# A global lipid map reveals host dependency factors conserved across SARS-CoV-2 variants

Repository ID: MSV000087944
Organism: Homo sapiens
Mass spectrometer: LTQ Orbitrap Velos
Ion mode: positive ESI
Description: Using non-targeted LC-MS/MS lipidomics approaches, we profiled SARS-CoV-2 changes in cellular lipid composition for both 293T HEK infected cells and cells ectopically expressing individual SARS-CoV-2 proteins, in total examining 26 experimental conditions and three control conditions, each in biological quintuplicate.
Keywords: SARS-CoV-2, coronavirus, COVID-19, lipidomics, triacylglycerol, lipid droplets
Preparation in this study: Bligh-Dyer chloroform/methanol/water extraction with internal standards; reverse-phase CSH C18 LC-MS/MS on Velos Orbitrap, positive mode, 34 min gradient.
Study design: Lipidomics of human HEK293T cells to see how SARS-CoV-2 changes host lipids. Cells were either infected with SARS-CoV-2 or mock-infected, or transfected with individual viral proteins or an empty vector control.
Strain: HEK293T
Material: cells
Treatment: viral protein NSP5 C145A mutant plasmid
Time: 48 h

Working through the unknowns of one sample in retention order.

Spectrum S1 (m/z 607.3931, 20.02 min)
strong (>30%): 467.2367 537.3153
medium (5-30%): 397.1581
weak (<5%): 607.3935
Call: Likely formula C38H55O4P ([M+H]+, ion C38H56O4P+). Class: Organic phosphoric acids and derivatives. Estimated probability 0.88.
Fragment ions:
- 607.3935 C38H56O4P+ precursor
- 537.3153 C33H46O4P+ (loss of C5H10)
- 467.2367 C28H36O4P+
- 397.1581 C23H26O4P+
Ranked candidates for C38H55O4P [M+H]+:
- CCC(C)(C)c1ccc(OP(=O)(Oc2ccccc2)Oc2ccc(C(C)(C)CC)cc2C(C)(C)CC)c(C(C)(C)CC)c1 (in silico): 0.10
- CCC(C)(C)c1ccc(OP(=O)(Oc2ccc(C(C)(C)CC)cc2)Oc2ccc(C(C)(C)CC)cc2C(C)(C)CC)cc1 (in silico): 0.06
- none of these: 0.84

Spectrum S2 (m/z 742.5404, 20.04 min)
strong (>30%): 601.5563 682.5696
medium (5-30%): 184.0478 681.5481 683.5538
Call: Best ion formula, uncertain: C41H77NO8P+. This scan alone may not settle the call.

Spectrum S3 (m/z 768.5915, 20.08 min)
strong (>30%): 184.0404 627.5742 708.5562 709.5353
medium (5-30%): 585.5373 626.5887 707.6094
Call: Best ion formula, uncertain: C44H83NO7P+. Class: Glycerophospholipids. This scan alone may not settle the call. Estimated probability 0.78.
Fragment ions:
- 627.5742 C42H75O3+
- 626.5887 C42H76NO2+
- 184.0404 C11H6NO2+

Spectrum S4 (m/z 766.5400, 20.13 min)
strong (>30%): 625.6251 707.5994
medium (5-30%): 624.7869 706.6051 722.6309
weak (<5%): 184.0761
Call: Best ion formula, uncertain: C43H77NO8P+. Much of the strong signal is not assigned to this ion.

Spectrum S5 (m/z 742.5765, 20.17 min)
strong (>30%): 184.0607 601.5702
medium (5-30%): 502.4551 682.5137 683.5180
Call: Best ion formula, uncertain: C42H81NO7P+. Class: Glycerophospholipids. Estimated probability 0.68.
Fragment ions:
- 601.5702 C37H78O3P+
- 184.0607 C8H10NO4+

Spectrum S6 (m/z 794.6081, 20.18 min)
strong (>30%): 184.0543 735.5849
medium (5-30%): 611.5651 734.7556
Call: Best ion formula, uncertain: C46H85NO7P+. This scan alone may not settle the call. Much of the strong signal is not assigned to this ion.

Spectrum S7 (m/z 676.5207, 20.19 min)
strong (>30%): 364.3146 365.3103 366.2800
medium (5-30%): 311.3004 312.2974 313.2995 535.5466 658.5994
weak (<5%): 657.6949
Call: Best ion formula, uncertain: C37H73NO7P+. What was isolated is the M+2 isotope of that ion.

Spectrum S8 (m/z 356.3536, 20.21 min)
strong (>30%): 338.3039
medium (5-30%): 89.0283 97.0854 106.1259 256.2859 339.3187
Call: Best ion formula, uncertain: C22H46NO2+. Much of the strong signal is not assigned to this ion.

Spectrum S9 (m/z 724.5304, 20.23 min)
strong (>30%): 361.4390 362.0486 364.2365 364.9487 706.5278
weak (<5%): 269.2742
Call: The ion is C41H75NO7P+. This scan alone may not settle the call.

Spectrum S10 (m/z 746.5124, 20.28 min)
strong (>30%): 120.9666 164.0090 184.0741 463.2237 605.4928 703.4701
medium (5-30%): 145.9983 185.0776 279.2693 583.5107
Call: Best ion formula, uncertain: C41H74NNaO7P+. Class: Glycerophospholipids. This scan alone may not settle the call. Estimated probability 0.71.
Fragment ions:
- 703.4701 C39H69NaO7P+ (loss of C2H5N)
- 583.5107 C39H67O3+
- 463.2237 C23H37NaO6P+
- 279.2693 C19H35O+
- 164.0090 C2H8NNaO4P+
- 145.9983 C2H6NNaO3P+

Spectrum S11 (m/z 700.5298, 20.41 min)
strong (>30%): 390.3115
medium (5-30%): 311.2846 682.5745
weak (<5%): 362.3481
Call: Best ion formula, uncertain: C39H75NO7P+. This scan alone may not settle the call.

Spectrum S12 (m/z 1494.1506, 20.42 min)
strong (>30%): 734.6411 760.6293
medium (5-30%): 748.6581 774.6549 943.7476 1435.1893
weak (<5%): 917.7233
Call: Best ion formula, uncertain: C80H164N2NaO16P2+. This ion alone may not settle the call. Much of the strong signal is not assigned to this ion.

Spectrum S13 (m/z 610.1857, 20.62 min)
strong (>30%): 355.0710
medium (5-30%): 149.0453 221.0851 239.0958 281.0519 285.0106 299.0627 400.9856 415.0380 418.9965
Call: Likely siloxane background ion. Estimated probability 0.95.

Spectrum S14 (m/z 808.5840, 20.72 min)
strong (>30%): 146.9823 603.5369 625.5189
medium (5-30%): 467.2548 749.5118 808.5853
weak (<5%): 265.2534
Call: The ion is C44H84NNaO8P+. Class: Glycerophospholipids. Estimated probability 0.95.
Fragment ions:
- 808.5853 C44H84NNaO8P+ precursor
- 749.5118 C41H75NaO8P+ (loss of C3H9N)
- 603.5369 C39H71O4+
- 467.2548 C23H41NaO6P+
- 265.2534 C18H33O+
- 146.9823 C2H5NaO4P+

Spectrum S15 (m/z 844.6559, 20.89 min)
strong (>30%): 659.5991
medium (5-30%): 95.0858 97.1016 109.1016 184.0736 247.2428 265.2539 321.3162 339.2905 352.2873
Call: Low-mass fragments fit 109.1016 C8H13+, 97.1016 C7H13+, 95.0858 C7H11+.

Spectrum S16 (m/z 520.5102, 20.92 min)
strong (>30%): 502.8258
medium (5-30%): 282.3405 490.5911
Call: Best ion formula, uncertain: C34H66NO2+. Much of the strong signal is not assigned to this ion.

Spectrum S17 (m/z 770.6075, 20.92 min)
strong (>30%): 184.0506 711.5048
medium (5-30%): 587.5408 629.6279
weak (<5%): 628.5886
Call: Best ion formula, uncertain: C44H85NO7P+. This scan alone may not settle the call. Estimated probability 0.72.
Fragment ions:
- 587.5408 C39H71O3+

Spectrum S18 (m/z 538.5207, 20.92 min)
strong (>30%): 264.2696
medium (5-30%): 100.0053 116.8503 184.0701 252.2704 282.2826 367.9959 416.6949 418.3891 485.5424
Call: Tentatively the lipid Cer 34:1;O2 (C34H67NO3, [M+H]+). This scan alone may not settle the call. Estimated probability 0.57.
Fragment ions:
- 264.2696 C18H34N+
- 252.2704 C17H34N+

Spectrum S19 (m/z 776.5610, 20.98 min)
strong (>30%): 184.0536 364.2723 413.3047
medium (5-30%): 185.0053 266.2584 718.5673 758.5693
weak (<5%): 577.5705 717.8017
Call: Best ion formula, uncertain: C45H79NO7P+.

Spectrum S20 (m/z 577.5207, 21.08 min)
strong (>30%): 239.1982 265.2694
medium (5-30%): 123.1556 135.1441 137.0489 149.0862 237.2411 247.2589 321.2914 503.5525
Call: The ion is C37H69O4+. This scan alone may not settle the call. Much of the strong signal is not assigned to this ion.

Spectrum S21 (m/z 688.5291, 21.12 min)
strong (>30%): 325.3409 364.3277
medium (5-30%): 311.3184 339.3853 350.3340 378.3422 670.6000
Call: The ion is C38H75NO7P+. Class: Glycerophospholipids. This scan alone may not settle the call. Estimated probability 0.98.

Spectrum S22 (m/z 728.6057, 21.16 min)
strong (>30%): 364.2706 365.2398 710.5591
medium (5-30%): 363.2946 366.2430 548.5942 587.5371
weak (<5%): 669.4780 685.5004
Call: Best ion formula, uncertain: C42H82NO8+. This scan alone may not settle the call.

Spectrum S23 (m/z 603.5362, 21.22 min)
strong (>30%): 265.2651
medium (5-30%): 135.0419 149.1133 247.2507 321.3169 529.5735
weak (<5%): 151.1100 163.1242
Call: The ion is C39H71O4+. This scan alone may not settle the call. Much of the strong signal is not assigned to this ion.

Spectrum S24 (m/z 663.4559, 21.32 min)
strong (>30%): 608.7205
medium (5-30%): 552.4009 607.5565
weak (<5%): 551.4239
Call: The ion is C42H64O4P+. This scan alone may not settle the call. Much of the strong signal is not assigned to this ion.

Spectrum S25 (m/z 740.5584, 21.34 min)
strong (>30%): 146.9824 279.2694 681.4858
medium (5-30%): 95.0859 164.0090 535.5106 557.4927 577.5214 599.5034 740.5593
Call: Likely formula C40H80NO7P ([M+Na]+, ion C40H80NNaO7P+). Class: Glycerophospholipids. Estimated probability 0.88.
Fragment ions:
- 740.5593 C40H80NNaO7P+ precursor
- 681.4858 C37H71NaO7P+ (loss of C3H9N)
- 577.5214 C37H69O4+
- 557.4927 C35H66NaO3+
- 535.5106 C35H67O3+
- 279.2694 C19H35O+
- 164.0090 C2H8NNaO4P+
- 146.9824 C2H5NaO4P+
- 95.0859 C7H11+

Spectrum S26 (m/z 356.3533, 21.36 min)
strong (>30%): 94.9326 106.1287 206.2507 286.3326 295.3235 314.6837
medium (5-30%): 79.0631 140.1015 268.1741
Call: The ion is C22H46NO2+. Much of the strong signal is not assigned to this ion.

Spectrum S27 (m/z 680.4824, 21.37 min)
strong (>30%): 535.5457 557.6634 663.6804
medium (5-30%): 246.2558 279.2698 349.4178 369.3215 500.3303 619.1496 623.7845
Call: Best ion formula, uncertain: C42H67NO4P+. This ion alone may not settle the call. Much of the strong signal is not assigned to this ion.

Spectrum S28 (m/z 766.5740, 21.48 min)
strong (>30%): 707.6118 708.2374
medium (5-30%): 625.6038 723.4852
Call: Best ion formula, uncertain: C44H81NO7P+. This scan alone may not settle the call.

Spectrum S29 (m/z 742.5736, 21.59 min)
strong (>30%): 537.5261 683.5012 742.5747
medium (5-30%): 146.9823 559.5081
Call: Likely formula C40H82NO7P ([M+Na]+, ion C40H82NNaO7P+). Class: Glycerophospholipids. Estimated probability 0.95.
Fragment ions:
- 742.5747 C40H82NNaO7P+ precursor
- 683.5012 C37H73NaO7P+ (loss of C3H9N)
- 559.5081 C35H68NaO3+
- 537.5261 C35H69O3+
- 146.9823 C2H5NaO4P+

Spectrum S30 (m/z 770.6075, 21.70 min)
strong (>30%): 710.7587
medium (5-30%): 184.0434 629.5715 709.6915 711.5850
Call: Best ion formula, uncertain: C44H85NO7P+. Much of the strong signal is not assigned to this ion.

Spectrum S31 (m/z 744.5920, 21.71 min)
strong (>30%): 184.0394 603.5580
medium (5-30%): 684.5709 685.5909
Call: Best ion formula, uncertain: C42H83NO7P+. This scan alone may not settle the call. Estimated probability 0.76.
Fragment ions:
- 685.5909 C41H82O5P+ (loss of CHNO2)
- 684.5709 C40H79NO5P+ (loss of C2H4O2)
- 184.0394 C11H6NO2+

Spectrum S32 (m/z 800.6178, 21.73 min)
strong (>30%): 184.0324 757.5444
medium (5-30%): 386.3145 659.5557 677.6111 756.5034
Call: Likely formula C45H86NO8P ([M+H]+, ion C45H87NO8P+). This scan alone may not settle the call. Estimated probability 0.75.
Fragment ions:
- 677.6111 C43H81O5+
- 659.5557 C42H76O3P+

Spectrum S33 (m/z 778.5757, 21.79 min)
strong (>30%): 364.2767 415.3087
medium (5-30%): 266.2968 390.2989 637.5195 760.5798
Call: Best ion formula, uncertain: C45H81NO7P+. This scan alone may not settle the call. Estimated probability 0.75.
Fragment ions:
- 637.5195 C35H74O7P+
- 415.3087 C26H41NO3+•

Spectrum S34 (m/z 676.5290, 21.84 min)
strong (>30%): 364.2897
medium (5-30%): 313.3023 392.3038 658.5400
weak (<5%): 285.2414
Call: Best ion formula, uncertain: C37H75NO7P+. Estimated probability 0.74.
